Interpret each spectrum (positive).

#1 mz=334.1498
**S >33%** 137.060 [C8H9O2+]
**M 8-33%** 85.028 [C4H5O2+], 145.052, 127.038 [C6H7O3+], 97.028 [C5H5O2+], 149.059 [C9H9O2+], 109.027 [C6H5O2+]
**W <8%** 169.050 [C8H9O4+], 170.055, 203.068, 201.005, 219.022, 107.047, 138.062, 91.054 [C7H7+], 163.113
ID: Likely 2-Hydroxy-4-(2-hydroxyethyl)phenyl-beta-D-glucopyranoside, OCCc1ccc(OC2OC(CO)C(O)C(O)C2O)c(O)c1 or a close isomer (C14H20O8, [M+NH4]+). Class: Organooxygen compounds. (p = 0.72). RT = 44 s.
Ranked candidates for C14H20O8 [M+NH4]+: 2-Hydroxy-4-(2-hydroxyethyl)phenyl-beta-D-glucopyranoside, OCCc1ccc(OC2OC(CO)C(O)C(O)C2O)c(O)c1, p=10% | Hydroxytyrosol 1-O-glucoside, OCC1OC(OCCc2ccc(O)c(O)c2)C(O)C(O)C1O, p=8% | Cimidahurinine, OCCc1ccc(O)c(OC2OC(CO)C(O)C(O)C2O)c1, p=5% | something else, p=77%

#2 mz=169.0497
**S >33%** 111.008 [C5H3O3+], 126.031 [C6H6O3+•], 141.055 [C7H9O3+]
**M 8-33%** 68.998 [C3HO2+]
**W <8%** 97.024, 124.014, 84.960, 112.011, 98.038, 123.043
ID: Tentatively 2,6-Dimethoxyquinone, COC1=CC(=O)C=C(OC)C1=O (C8H8O4, [M+H]+). Class: Organooxygen compounds. (p = 0.60). RT = 111 s.
Ranked candidates for C8H8O4 [M+H]+: 2,6-Dimethoxyquinone, COC1=CC(=O)C=C(OC)C1=O, p=60% | 2,5-Dimethoxy-1,4-benzoquinone, COC1=CC(=O)C(OC)=CC1=O, p=14% | 4,5-dimethoxycyclohexa-3,5-diene-1,2-dione, COC1=CC(=O)C(=O)C=C1OC, p=5% | 3,5-dimethoxycyclohexa-3,5-diene-1,2-dione, COC1=CC(=O)C(=O)C(OC)=C1, p=4% | something else, p=17%

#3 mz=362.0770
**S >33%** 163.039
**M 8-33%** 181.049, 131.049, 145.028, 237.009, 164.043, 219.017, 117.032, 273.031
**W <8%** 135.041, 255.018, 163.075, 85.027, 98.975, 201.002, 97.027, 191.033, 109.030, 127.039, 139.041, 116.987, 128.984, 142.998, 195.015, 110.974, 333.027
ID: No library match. No formula scored well. By mass alone: 85.027 C4H5O2+. RT = 113 s

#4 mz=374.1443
**S >33%** 177.054
**M 8-33%** 145.028, 163.038, 195.066, 178.058
**W <8%** 287.043, 117.034, 219.017, 237.028, 149.060, 146.031, 135.045, 85.028, 269.036, 251.020, 164.042, 201.006, 127.041, 98.972, 143.001, 179.061, 128.984, 288.052
ID: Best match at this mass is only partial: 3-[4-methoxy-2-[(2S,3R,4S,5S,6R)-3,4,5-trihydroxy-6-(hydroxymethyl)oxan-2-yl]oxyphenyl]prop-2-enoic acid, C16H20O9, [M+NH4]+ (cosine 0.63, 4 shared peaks). No formula scored well. RT = 127 s

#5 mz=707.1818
**S >33%** 323.055 [C18H11O6+]
**M 8-33%** 324.059, 295.060 [C17H11O5+]
**W <8%** 296.064, 325.061, 297.075, 277.049, 279.065, 497.106, 305.045
ID: Tentative composition C32H35O18+. (p = 0.80). RT = 208 s

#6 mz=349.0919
**S >33%** 181.050 [C9H9O4+], 107.085 [C8H11+], 139.038 [C7H7O3+], 135.117
**M 8-33%** 93.070 [C7H9+], 223.059 [C11H11O5+], 269.103, 182.053, 91.054 [C7H7+]
**W <8%** 163.038 [C9H7O3+], 251.094, 153.126, 177.013, 108.087, 95.086 [C7H11+], 158.999, 109.101, 145.048, 195.065 [C10H11O4+], 142.021, 85.029 [C4H5O2+], 195.028 [C9H7O5+], 98.975, 149.022, 109.030, 247.055, 116.984, 136.119, 110.035, 97.028, 94.073, 99.043, 140.047, 167.034, 127.035, 97.068
ID: Tentative composition C17H17O8+. A better scan would help confirm this. (p = 0.83). RT = 215 s.
Ranked candidates for C17H16O8 [M+H]+: CC(=O)c1cc(Cc2cc(C(C)=O)c(O)c(O)c2O)c(O)c(O)c1O, p=6% | 1,5-bis(2,4,6-trihydroxyphenyl)pentane-1,5-dione, O=C(CCCC(=O)c1c(O)cc(O)cc1O)c1c(O)cc(O)cc1O, p=4% | something else, p=90%

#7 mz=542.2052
**S >33%** 211.096 [C11H15O4+], 193.085 [C11H13O3+]
**M 8-33%** 212.100, 209.080 [C11H13O4+], 223.042 [C11H11O3S+]
**W <8%** 194.088, 167.070 [C9H11O3+], 165.091 [C10H13O2+], 149.058, 177.054 [C10H9O3+], 181.085 [C10H13O3+], 151.074 [C9H11O2+], 133.066, 249.038, 191.070, 150.065, 179.069, 371.148, 210.083, 121.064, 153.090, 163.037, 224.045, 192.074, 105.070, 195.063, 195.094, 213.103, 137.057, 250.043, 147.046, 178.061, 118.040, 161.061, 135.081, 219.100
ID: Tentative composition C25H36NO10S+. (p = 0.81). RT = 224 s

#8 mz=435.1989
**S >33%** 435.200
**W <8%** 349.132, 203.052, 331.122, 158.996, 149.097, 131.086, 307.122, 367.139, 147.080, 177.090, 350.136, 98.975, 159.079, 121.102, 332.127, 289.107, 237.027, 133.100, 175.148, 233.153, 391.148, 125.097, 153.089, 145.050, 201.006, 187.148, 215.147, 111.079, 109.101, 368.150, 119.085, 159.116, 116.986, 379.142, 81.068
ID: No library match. No formula scored well. By mass alone: 159.116 C12H15+, 119.085 C9H11+, 109.101 C8H13+. RT = 226 s

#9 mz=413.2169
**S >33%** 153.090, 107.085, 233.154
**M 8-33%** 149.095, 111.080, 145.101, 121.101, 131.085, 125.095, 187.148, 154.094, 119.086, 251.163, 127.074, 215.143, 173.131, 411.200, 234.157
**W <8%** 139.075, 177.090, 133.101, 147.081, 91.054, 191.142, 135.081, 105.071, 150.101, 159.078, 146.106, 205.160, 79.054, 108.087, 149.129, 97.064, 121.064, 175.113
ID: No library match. Candidate ion formulas, none certain: C21H33O8+, score 0.78. The first would be C21H32O8 as [M+H]+. Under C21H33O8+: assigned ions: 251.163 C15H23O3+, 233.154 C15H21O2+, 215.143 C15H19O+, 191.142 C13H19O+, 187.148 C14H19+, 177.090 C11H13O2+, 173.131 C13H17+, 153.090 C9H13O2+, 149.095 C10H13O+, 147.081 C10H11O+, 145.101 C11H13+, 139.075 C8H11O2+, 135.081 C9H11O+, 133.101 C10H13+, 131.085 C10H11+, 127.074 C7H11O2+, 125.095 C8H13O+, 121.101 C9H13+, 119.086 C9H11+, 111.080 C7H11O+, 107.085 C8H11+, 97.064 C6H9O+, 91.054 C7H7+, 79.054 C6H7+. Neutral losses: C6H10O5 to 251.163, C6H12O6 to 233.154. RT = 227 s

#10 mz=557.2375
**S >33%** 167.070 [C9H11O3+]
**M 8-33%** 168.074, 555.268
**W <8%** 487.183, 347.152, 146.061, 335.096 [C13H19O10+], 309.044, 181.050 [C9H9O4+], 189.009, 291.036, 175.074, 135.083
ID: Tentative composition C30H37O10+. (p = 0.56). RT = 275 s

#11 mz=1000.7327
**S >33%** 306.278 [C20H36NO+], 304.263 [C20H34NO+], 597.488 [C39H65O4+], 599.502 [C39H67O4+]
**M 8-33%** 598.490, 307.282, 600.505, 305.264, 308.294 [C20H38NO+]
**W <8%** 601.514 [C39H69O4+], 810.597 [C46H85NO8P+], 263.238, 811.592, 752.533, 602.519, 812.612, 326.247, 146.980, 282.276, 751.526, 261.222, 135.117, 123.116, 121.104, 264.242
ID: Ion C59H103NO9P+, likely [M+H]+ of C59H102NO9P; structure open. (p = 0.71). RT = 550 s.
Ranked candidates for C59H102NO9P [M+H]+: CCC=CCC=CCC=CCCCCCCCC(=O)OC(COC(=O)CCCCCCCC=CCC=CCCCCC)COP(=O)(O)OCCNC(=O)CCCCCCCC=CCC=CCCCCC, p=12% | something else, p=88%

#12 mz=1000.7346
**S >33%** 304.264 [C20H34NO+], 306.279 [C20H36NO+], 599.502 [C39H67O4+], 597.489
**M 8-33%** 305.268, 598.488, 307.282, 600.505, 308.294 [C20H38NO+]
**W <8%** 601.512, 263.238, 121.101, 309.298, 123.116, 603.535, 602.516, 337.273, 810.591, 107.087, 836.617, 575.504, 264.239, 596.475, 245.228
ID: Ion C59H103NO9P+, likely [M+H]+ of C59H102NO9P; structure open. (p = 0.71). RT = 586 s.
Ranked candidates for C59H102NO9P [M+H]+: CCC=CCC=CCC=CCCCCCCCC(=O)OC(COC(=O)CCCCCCCC=CCC=CCCCCC)COP(=O)(O)OCCNC(=O)CCCCCCCC=CCC=CCCCCC, p=12% | something else, p=88%

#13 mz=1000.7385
**S >33%** 304.263 [C20H34NO+], 306.279 [C20H36NO+], 599.505, 597.490
**M 8-33%** 305.266, 308.292 [C20H38NO+], 307.283, 598.490, 600.506, 601.514 [C39H69O4+]
**W <8%** 836.611, 595.476, 263.236, 309.301, 596.469, 603.532, 575.502, 261.222, 147.113
ID: Ion C59H103NO9P+, likely [M+H]+ of C59H102NO9P; structure open. (p = 0.71). RT = 614 s.
Ranked candidates for C59H102NO9P [M+H]+: CCC=CCC=CCC=CCCCCCCCC(=O)OC(COC(=O)CCCCCCCC=CCC=CCCCCC)COP(=O)(O)OCCNC(=O)CCCCCCCC=CCC=CCCCCC, p=12% | something else, p=88%

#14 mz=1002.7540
**S >33%** 306.279 [C20H36NO+], 599.503 [C39H67O4+]
**M 8-33%** 307.283, 600.510
**W <8%** 601.510, 263.235, 304.264, 602.504, 308.276
ID: Ion C59H105NO9P+, likely [M+H]+ of C59H104NO9P; structure open. Class: Glycerophospholipids. (p = 0.94). RT = 792 s.
Ranked candidates for C59H104NO9P [M+H]+: CCCCCC=CCC=CCCCCCCCC(=O)NCCOP(=O)(O)OCC(COC(=O)CCCCCCCC=CCC=CCCCCC)OC(=O)CCCCCCCC=CCC=CCCCCC, p=30% | CCCC=CCC=CCCCCCCCC(=O)OCC(COP(=O)(O)OCCNC(=O)CCCCCCCC=CCC=CCCCCC)OC(=O)CCCCCCCCCC=CCC=CCCCCC, p=6% | something else, p=64%

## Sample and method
Source given for the study: food metagenome
Instrument: maXis
Study design: Global FoodOmics survey of thousands of food and beverage samples, ethanol-extracted and profiled by untargeted LC-MS/MS. It includes a cider fermentation time series of apple juice and skin sampled over fermentation days across orchards and apple varieties.
Material: food
Method: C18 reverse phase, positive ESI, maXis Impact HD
Extract: ethanol-water
Project: GFOP - Food - Plate1-26;28
Keywords: Food, Global FoodOmics, GFOP, Beverage
